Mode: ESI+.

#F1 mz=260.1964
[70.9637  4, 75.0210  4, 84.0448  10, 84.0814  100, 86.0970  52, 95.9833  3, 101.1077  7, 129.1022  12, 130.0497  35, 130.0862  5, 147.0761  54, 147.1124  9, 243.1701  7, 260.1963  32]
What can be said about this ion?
Likely H-Lys-Leu-OH, CC(C)CC(NC(=O)C(N)CCCCN)C(=O)O or a close isomer (C12H25N3O3, [M+H]+). Likely class: Carboxylic acids and derivatives. Elutes at 158 s.
Annotated peaks: 84.0448 C4H6NO+ | 84.0814 C5H10N+ | 86.0970 C5H12N+ | 101.1077 C5H13N2+ | 129.1022 C6H13N2O+ | 130.0497 C5H8NO3+ | 130.0862 C6H12NO2+ | 147.0761 C5H11N2O3+ | 147.1124 C6H15N2O2+ | 243.1701 C12H23N2O3+ (loss of NH3) | 260.1963 precursor
Possible structures for C12H25N3O3 [M+H]+ (probability): Lysyl-Isoleucine, CCC(C)C(NC(=O)C(N)CCCCN)C(=O)O 0.09 | isoleucyl-lysine, CCC(C)C(N)C(=O)NC(CCCCN)C(=O)O 0.05 | H-Lys-Leu-OH, CC(C)CC(NC(=O)C(N)CCCCN)C(=O)O 0.05 | 6-amino-2-(2-aminohexanoylamino)hexanoic acid, CCCCC(N)C(=O)NC(CCCCN)C(=O)O 0.03 | other 0.78

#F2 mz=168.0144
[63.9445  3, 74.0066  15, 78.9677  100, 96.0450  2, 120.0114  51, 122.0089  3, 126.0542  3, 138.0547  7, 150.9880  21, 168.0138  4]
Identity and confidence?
[M+H]+ of C4H9NO2S2, probably S-Methylthiocysteine, CSSCC(N)C(=O)O. Likely class: Carboxylic acids and derivatives. Elutes at 159 s.
Annotated peaks: 74.0066 C2H4NS+ (loss of C2H6O2S) | 78.9677 CH3S2+ (loss of C3H7NO2) | 120.0114 C3H6NO2S+ (loss of CH4S) | 150.9880 C4H7O2S2+ (loss of NH3) | 168.0138 precursor
Possible structures for C4H9NO2S2 [M+H]+ (probability): S-Methylthiocysteine, CSSCC(N)C(=O)O 0.74 | other 0.26

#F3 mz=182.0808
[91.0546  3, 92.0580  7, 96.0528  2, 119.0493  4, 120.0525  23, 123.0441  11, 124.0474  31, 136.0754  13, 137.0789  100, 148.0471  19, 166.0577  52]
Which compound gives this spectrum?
Ion formula C9H12NO3+; adduct and structure open. Much of the strong signal is not assigned to this ion. Elutes at 160 s.

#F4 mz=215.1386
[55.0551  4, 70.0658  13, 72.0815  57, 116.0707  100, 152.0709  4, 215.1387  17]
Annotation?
Likely Valylproline, CC(C)C(N)C(=O)N1CCCC1C(=O)O or a close isomer (C10H18N2O3, [M+H]+). Likely class: Carboxylic acids and derivatives. Elutes at 162 s.
Annotated peaks: 70.0658 C4H8N+ | 72.0815 C4H10N+ | 116.0707 C5H10NO2+ (loss of C5H9NO) | 215.1387 precursor
Possible structures for C10H18N2O3 [M+H]+ (probability): Valylproline, CC(C)C(N)C(=O)N1CCCC1C(=O)O 0.77 | other 0.23

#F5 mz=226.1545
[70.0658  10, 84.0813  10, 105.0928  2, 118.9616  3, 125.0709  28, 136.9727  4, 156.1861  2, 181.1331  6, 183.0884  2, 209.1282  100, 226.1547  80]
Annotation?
Ion C11H20N3O2+, likely [M+H]+ of C11H19N3O2; structure open. Likely class: Carboxylic acids and derivatives. Elutes at 162 s.
Annotated peaks: 70.0658 C4H8N+ | 84.0813 C5H10N+ | 125.0709 C6H9N2O+ | 181.1331 C10H17N2O+ (loss of CH3NO) | 209.1282 C11H17N2O2+ (loss of NH3) | 226.1547 precursor
Possible structures for C11H19N3O2 [M+H]+ (probability): NCCCCC1NC(=O)C2CCCN2C1=O 0.30 | other 0.70

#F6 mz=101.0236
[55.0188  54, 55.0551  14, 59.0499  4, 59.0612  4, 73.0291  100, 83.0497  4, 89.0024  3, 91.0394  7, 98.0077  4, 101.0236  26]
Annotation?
Neutral losses: CO to 73.0291, CH2O2 to 55.0188. Elutes at 164 s.

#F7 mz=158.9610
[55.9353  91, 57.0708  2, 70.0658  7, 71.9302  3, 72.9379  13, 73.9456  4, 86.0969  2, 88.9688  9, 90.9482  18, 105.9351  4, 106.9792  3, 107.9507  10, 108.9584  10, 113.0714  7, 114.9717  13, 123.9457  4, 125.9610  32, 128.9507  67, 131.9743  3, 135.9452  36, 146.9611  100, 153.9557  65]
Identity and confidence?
Likely inorganic or metal-containing ion. Elutes at 165 s.

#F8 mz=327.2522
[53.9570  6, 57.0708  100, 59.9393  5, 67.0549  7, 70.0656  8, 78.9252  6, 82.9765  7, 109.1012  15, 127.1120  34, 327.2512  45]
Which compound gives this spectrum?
Tentative composition C19H35O4+. Elutes at 166 s.
Annotated peaks: 57.0708 C4H9+ | 67.0549 C5H7+ | 109.1012 C8H13+ | 127.1120 C8H15O+ | 327.2512 precursor

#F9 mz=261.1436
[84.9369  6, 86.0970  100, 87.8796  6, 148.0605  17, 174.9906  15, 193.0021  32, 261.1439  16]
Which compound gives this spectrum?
Tentative composition C11H21N2O5+. Likely class: Carboxylic acids and derivatives. Elutes at 169 s.
Annotated peaks: 86.0970 C5H12N+ | 148.0605 C5H10NO4+ | 261.1439 precursor
Possible structures for C11H20N2O5 [M+H]+ (probability): Isoleucylglutamate, CCC(C)C(N)C(=O)NC(CCC(=O)O)C(=O)O 0.11 | other 0.89

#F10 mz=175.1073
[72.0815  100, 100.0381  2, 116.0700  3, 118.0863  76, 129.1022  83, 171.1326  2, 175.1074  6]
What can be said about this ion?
Likely Gly-Val, CC(C)C(NC(=O)CN)C(=O)O or a close isomer (C7H14N2O3, [M+H]+). Likely class: Carboxylic acids and derivatives. Elutes at 172 s.
Annotated peaks: 72.0815 C4H10N+ | 118.0863 C5H12NO2+ (loss of C2H3NO) | 129.1022 C6H13N2O+ (loss of CH2O2) | 175.1074 precursor
Possible structures for C7H14N2O3 [M+H]+ (probability): Gly-Val, CC(C)C(NC(=O)CN)C(=O)O 0.81 | other 0.19

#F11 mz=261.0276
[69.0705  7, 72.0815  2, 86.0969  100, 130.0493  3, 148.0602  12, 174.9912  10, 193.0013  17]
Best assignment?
Small ions: 69.0705 C5H9+. Elutes at 175 s.

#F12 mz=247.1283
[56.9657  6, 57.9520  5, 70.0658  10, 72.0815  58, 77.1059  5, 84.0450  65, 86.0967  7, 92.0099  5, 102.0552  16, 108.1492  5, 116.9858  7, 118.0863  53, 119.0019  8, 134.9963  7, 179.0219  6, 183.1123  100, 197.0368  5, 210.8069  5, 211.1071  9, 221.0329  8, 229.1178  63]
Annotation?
Ion formula C10H19N2O5+; adduct and structure open. Likely class: Carboxylic acids and derivatives. Elutes at 178 s.
Annotated peaks: 70.0658 C4H8N+ | 72.0815 C4H10N+ | 84.0450 C4H6NO+ | 86.0967 C5H12N+ | 102.0552 C4H8NO2+ | 118.0863 C5H12NO2+

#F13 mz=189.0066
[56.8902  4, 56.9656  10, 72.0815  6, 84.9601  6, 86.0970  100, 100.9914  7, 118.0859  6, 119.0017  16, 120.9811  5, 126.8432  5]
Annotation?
Neutral losses: C5H8O4 to 56.9656. Elutes at 179 s.

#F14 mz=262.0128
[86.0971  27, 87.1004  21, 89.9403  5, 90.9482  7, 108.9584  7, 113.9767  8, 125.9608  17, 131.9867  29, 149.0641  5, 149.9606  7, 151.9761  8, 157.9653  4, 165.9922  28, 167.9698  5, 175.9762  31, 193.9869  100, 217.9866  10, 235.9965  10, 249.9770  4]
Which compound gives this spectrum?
Likely inorganic or metal-containing ion. Elutes at 180 s.

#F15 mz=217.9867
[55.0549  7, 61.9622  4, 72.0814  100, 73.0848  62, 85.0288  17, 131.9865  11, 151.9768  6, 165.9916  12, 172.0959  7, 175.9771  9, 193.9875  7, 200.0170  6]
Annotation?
Neutral losses: C3H2O3 to 131.9865. Small ions: 85.0288 C4H5O2+. Elutes at 186 s.

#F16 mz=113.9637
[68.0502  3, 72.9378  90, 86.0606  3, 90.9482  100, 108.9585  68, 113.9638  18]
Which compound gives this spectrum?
Probably not a sample metabolite as such: iron adduct ion, FeC2H4NO+. Elutes at 186 s.

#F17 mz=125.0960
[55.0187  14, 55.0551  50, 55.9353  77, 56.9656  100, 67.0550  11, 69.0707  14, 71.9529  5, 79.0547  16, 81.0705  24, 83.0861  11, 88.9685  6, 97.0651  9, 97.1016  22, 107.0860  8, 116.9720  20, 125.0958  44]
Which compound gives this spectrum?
Ion formula C8H13O+; adduct and structure open. Elutes at 186 s.

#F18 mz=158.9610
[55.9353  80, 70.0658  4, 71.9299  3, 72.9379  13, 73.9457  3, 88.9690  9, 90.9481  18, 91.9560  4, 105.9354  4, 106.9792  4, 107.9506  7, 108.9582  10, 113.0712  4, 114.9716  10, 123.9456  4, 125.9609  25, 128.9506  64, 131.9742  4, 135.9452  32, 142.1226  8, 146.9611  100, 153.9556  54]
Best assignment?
Likely inorganic or metal-containing ion. Elutes at 187 s.

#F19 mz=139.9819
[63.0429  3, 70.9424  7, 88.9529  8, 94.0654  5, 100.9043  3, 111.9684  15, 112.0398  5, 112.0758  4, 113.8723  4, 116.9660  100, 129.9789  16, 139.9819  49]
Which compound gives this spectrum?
Likely inorganic or metal-containing ion. Elutes at 192 s.

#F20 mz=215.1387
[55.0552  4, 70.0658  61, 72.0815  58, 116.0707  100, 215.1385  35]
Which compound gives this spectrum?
Likely Valylproline, CC(C)C(N)C(=O)N1CCCC1C(=O)O or a close isomer (C10H18N2O3, [M+H]+). Likely class: Carboxylic acids and derivatives. Elutes at 195 s.
Annotated peaks: 70.0658 C4H8N+ | 72.0815 C4H10N+ | 116.0707 C5H10NO2+ (loss of C5H9NO) | 215.1385 precursor
Possible structures for C10H18N2O3 [M+H]+ (probability): Valylproline, CC(C)C(N)C(=O)N1CCCC1C(=O)O 0.76 | other 0.24

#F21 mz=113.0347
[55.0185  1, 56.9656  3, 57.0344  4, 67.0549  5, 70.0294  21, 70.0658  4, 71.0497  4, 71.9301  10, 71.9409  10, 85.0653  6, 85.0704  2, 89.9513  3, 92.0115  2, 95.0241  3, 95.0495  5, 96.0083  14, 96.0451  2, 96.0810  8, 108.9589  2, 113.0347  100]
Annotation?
[M+H]+ of C4H4N2O2, probably Uracil, O=c1cc[nH]c(=O)[nH]1. Elutes at 197 s.

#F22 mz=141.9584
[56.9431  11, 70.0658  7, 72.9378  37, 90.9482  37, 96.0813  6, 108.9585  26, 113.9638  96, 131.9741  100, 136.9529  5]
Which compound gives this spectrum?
Likely inorganic or metal-containing ion. Elutes at 203 s.

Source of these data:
Acquired on: Q Exactive
Run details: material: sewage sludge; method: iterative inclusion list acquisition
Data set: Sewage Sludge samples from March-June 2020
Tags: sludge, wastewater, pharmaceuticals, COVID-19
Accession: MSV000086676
